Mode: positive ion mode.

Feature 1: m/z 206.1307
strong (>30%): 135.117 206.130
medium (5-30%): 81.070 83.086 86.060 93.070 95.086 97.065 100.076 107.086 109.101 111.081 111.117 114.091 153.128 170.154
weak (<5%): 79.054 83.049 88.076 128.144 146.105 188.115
Tentative composition C10H21ClNO+. Estimated probability 0.80. tR 8.6 min.
Assigned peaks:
- m/z 206.130 precursor
- m/z 170.154 C10H20NO+ (HCl lost)
- m/z 128.144 C8H18N+ (C2H3ClO lost)
- m/z 114.091 C6H12NO+ (C4H9Cl lost)
- m/z 111.117 C8H15+ (C2H6ClNO lost)
- m/z 111.081 C7H11O+ (C3H10ClN lost)
- m/z 109.101 C8H13+ (C2H8ClNO lost)
- m/z 107.086 C8H11+ (C2H10ClNO lost)
- m/z 100.076 C5H10NO+
- m/z 97.065 C6H9O+
- m/z 95.086 C7H11+
- m/z 93.070 C7H9+
- m/z 88.076 C4H10NO+
- m/z 86.060 C4H8NO+
- m/z 83.086 C6H11+
- m/z 83.049 C5H7O+
- m/z 81.070 C6H9+
- m/z 79.054 C6H7+

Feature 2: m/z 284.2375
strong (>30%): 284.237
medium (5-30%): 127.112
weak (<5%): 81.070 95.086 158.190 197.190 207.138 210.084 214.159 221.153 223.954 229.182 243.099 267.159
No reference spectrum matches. Formula: undetermined. tR 8.6 min.

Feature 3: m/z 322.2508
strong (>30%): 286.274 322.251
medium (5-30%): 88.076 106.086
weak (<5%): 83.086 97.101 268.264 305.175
The ion is C18H37KNO+. Another ion of the same compound would help confirm this. Some main peaks are unassigned, so the spectrum may be mixed. tR 9.1 min.

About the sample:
Source given for the study: environmental samples
Mass spectrometer: Q Exactive
Preparation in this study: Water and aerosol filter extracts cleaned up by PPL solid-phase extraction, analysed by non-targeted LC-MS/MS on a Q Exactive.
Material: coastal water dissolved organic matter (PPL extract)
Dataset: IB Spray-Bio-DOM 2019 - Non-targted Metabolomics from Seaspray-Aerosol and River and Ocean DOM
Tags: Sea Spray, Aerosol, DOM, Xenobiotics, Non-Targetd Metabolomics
